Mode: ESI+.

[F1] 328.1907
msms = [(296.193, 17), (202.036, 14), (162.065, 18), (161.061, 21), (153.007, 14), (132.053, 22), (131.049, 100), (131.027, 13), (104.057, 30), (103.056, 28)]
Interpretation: The ion is C20H26NO3+. Much of the strong signal is not assigned to this ion. Eluted at 366 s.

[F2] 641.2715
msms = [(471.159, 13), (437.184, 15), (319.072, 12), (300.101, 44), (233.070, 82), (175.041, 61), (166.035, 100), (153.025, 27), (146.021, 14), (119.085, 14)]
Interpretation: Fragments with one fitting formula: 119.085 C9H11+. No confident formula. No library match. Eluted at 347 s.

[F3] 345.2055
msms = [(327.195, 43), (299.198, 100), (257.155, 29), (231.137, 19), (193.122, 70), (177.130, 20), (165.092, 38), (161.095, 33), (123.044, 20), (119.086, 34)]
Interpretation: Mass differences fit H2O to 327.195, CH2O2 to 299.198. Peaks explained: 327.195 C21H27O3+, 299.198 C20H27O2+, 193.122 C12H17O2+, 165.092 C10H13O2+, 161.095 C11H13O+, 119.086 C9H11+. [M+H]+ of C21H28O4; best candidate, uncertain: 11-Nor-9-carboxy-.DELTA.9-THC, CCCCCc1cc(O)c2c(c1)OC(C)(C)C1CCC(C(=O)O)=CC21. Eluted at 403 s.
Possible structures for C21H28O4 [M+H]+ (probability): 11-Nor-9-carboxy-.DELTA.9-THC, CCCCCc1cc(O)c2c(c1)OC(C)(C)C1CCC(C(=O)O)=CC21 65% | C=C(C)C1CCC(C(=O)O)=CC1c1c(O)cc(CCCCC)cc1O 15% | CCCCCc1cc(O)c2c(c1)OC(C)(C)C1CC=C(C)C(=O)C21O 4% | not listed 16%

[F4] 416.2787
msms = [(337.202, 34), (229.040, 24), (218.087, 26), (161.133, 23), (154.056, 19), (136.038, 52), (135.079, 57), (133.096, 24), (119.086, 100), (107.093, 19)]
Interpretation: Main product ions: 161.133 C12H17+, 135.079 C9H11O+, 119.086 C9H11+. Best ion formula, uncertain: C25H38NO4+. Much of the strong signal is not assigned to this ion. Eluted at 423 s.

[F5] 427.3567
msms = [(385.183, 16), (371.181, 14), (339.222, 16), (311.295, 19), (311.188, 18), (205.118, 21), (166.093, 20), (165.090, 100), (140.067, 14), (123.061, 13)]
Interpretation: Peaks explained: 311.295 C20H39O2+, 165.090 C10H13O2+. Best ion formula, uncertain: C29H47O2+. Much of the strong signal is not assigned to this ion. Eluted at 482 s.

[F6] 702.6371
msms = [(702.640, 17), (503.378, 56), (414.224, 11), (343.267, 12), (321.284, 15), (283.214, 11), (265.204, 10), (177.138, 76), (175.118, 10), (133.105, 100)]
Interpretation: Best ion formula, uncertain: C45H84NO4+. Much of the strong signal is not assigned to this ion. Eluted at 488 s.

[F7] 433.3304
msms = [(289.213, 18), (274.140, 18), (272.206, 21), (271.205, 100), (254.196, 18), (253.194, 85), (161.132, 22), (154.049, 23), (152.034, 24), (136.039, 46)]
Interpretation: Peaks explained: 289.213 C19H29O2+, 271.205 C19H27O+, 161.132 C12H17+. The ion is C27H45O4+. Much of the strong signal is not assigned to this ion. Eluted at 425 s.

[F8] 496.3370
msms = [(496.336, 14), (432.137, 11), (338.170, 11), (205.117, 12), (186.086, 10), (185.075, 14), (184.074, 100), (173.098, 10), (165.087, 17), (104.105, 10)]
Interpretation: Best ion formula, uncertain: C24H51NO7P+. Eluted at 392 s.

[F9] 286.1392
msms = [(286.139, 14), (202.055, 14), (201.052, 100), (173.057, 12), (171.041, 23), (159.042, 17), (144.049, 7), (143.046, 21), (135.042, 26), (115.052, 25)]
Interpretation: Formula candidates: C12H20N3O5+ 0.10. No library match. Eluted at 279 s.

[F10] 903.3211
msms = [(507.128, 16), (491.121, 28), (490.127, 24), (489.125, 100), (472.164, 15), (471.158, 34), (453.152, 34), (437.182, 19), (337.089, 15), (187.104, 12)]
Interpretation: No confident formula. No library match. Eluted at 330 s.

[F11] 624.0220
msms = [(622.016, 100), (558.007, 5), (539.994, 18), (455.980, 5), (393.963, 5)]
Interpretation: Likely inorganic or metal-containing ion. A better scan would help confirm this. Eluted at 360 s.

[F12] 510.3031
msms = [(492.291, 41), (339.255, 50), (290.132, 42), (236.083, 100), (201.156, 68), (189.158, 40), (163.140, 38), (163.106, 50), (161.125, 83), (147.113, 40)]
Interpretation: Mass differences fit H2O to 492.291. Fragments with one fitting formula: 163.106 C6H15N2O3+. No confident formula. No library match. Eluted at 340 s.

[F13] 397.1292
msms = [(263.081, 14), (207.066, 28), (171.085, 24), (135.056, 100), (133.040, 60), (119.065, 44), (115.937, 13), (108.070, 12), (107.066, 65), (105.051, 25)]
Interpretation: No confident formula. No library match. Eluted at 448 s.

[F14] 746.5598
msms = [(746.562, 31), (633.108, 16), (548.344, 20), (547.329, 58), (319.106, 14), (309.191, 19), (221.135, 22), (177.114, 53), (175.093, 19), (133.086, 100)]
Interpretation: Peaks explained: 547.329 C24H51O13+, 133.086 C6H13O3+. Best ion formula, uncertain: C37H80NO13+. Eluted at 484 s.

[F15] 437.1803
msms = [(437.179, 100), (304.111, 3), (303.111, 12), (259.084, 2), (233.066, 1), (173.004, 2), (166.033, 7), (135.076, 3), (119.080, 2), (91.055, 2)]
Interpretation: Fragments with one fitting formula: 119.080 C4H11N2O2+, 91.055 C7H7+. No confident formula. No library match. Eluted at 335 s.

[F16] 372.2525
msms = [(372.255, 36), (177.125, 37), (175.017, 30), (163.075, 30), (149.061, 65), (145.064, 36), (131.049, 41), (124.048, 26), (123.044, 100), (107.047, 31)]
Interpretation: Peaks explained: 163.075 C10H11O2+, 145.064 C10H9O+, 131.049 C9H7O+, 123.044 C7H7O2+. Best ion formula, uncertain: C23H34NO3+. Eluted at 367 s.

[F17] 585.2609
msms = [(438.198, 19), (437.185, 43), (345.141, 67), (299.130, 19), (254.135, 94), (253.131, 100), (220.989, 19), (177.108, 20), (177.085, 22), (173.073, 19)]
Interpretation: No confident formula. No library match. Eluted at 314 s.

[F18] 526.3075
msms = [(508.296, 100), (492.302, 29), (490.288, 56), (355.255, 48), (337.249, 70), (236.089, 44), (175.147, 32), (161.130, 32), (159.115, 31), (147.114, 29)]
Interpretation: Mass differences fit H2O to 508.296, 2 H2O to 490.288. No confident formula. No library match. Eluted at 310 s.

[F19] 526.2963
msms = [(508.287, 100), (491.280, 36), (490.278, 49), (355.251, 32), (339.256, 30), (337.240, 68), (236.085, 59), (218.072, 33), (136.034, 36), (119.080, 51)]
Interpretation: Mass differences fit H2O to 508.287. Fragments with one fitting formula: 119.080 C4H11N2O2+. No confident formula. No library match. Eluted at 311 s.

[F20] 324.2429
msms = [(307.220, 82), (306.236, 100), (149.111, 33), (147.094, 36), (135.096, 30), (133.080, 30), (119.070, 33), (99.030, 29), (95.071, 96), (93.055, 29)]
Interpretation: Fragments with one fitting formula: 119.070 C5H11O3+, 93.055 C3H9O3+. No confident formula. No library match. Eluted at 457 s.

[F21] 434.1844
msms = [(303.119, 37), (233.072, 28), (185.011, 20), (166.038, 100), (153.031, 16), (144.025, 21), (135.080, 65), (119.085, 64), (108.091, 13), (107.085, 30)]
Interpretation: Fragments with one fitting formula: 119.085 C9H11+, 107.085 C8H11+. No confident formula. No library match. Eluted at 324 s.

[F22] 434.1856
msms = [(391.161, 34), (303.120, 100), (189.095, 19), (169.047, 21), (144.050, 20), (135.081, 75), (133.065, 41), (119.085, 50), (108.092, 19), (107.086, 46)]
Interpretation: Fragments with one fitting formula: 135.081 C9H11O+, 119.085 C9H11+, 107.086 C8H11+. No confident formula. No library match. Eluted at 363 s.

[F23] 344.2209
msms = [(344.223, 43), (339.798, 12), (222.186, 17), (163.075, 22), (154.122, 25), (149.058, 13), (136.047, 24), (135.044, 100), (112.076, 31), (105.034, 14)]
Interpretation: Peaks explained: 222.186 C14H24NO+, 163.075 C10H11O2+, 154.122 C9H16NO+, 135.044 C8H7O2+, 112.076 C6H10NO+, 105.034 C7H5O+. Ion C21H30NO3+, likely [M+H]+ of C21H29NO3; structure open. Eluted at 425 s.
Possible structures for C21H29NO3 [M+H]+ (probability): Piperolein B, O=C(CCCCCCC=Cc1ccc2c(c1)OCO2)N1CCCCC1 34% | COc1ccc(CCNC(C)COc2c(C)cccc2C)cc1OC 6% | not listed 60%

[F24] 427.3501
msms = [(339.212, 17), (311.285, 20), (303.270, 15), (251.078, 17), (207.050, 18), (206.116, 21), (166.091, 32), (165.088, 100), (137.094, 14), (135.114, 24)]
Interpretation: No confident formula. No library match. Eluted at 480 s.

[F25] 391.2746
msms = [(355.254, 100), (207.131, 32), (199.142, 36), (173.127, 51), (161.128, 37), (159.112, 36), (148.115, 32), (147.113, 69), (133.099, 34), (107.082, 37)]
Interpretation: Mass differences fit 2 H2O to 355.254. No confident formula. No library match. Eluted at 276 s.

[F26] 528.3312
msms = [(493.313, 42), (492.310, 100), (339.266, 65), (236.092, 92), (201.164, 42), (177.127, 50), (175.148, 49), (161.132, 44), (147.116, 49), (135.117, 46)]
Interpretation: Mass differences fit 2 H2O to 492.310. Peaks explained: 492.310 C31H42NO4+, 339.266 C24H35O+, 236.092 C12H14NO4+, 177.127 C12H17O+, 175.148 C13H19+, 147.116 C11H15+. Tentatively CC(CCC(=O)Nc1ccc(O)c(C(=O)O)c1)C1CCC2C3C(O)CC4CC(O)CCC4(C)C3CCC12C or a related isomer (C31H45NO6, [M+H]+). Eluted at 286 s.
Possible structures for C31H45NO6 [M+H]+ (probability): CC(CCC(=O)Nc1ccc(O)c(C(=O)O)c1)C1CCC2C3C(O)CC4CC(O)CCC4(C)C3CCC12C 38% | not listed 62%

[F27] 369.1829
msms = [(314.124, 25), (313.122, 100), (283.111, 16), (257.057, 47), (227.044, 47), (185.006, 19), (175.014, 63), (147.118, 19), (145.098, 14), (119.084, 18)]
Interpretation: Mass differences fit C4H8 to 313.122. No confident formula. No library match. Eluted at 356 s.

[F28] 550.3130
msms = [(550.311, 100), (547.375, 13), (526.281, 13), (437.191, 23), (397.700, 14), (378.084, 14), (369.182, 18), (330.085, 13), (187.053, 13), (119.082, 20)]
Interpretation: Best ion formula, uncertain: C31H45NNaO6+. This ion alone may not settle the call. Eluted at 290 s.

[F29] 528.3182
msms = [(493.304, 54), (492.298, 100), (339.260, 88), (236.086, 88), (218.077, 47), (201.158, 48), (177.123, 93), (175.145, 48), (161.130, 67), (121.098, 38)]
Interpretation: Mass differences fit 2 H2O to 492.298. No confident formula. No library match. Eluted at 276 s.

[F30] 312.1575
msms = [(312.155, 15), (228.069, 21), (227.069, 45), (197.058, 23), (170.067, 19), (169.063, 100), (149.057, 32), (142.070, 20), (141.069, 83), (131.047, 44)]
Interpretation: Peaks explained: 169.063 C12H9O+, 141.069 C11H9+. Tentatively Piperettine, O=C(C=CC=CC=Cc1ccc2c(c1)OCO2)N1CCCCC1 or a related isomer (C19H21NO3, [M+H]+). Eluted at 330 s.
Possible structures for C19H21NO3 [M+H]+ (probability): Piperettine, O=C(C=CC=CC=Cc1ccc2c(c1)OCO2)N1CCCCC1 40% | not listed 60%

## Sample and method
Sample origin: Homo sapiens
Acquired on: maXis
Preparation in this study: C18 reversed-phase LC-MS/MS, positive polarity, maXis instrument.
Sample: clinical group: inflammatory bowel disease; method: C18 LC-MS/MS, positive mode, maXis; material: stool
Study: IBD Biobank Stool Samples - C18-LC-MS/MS Positive Polarity
Accession: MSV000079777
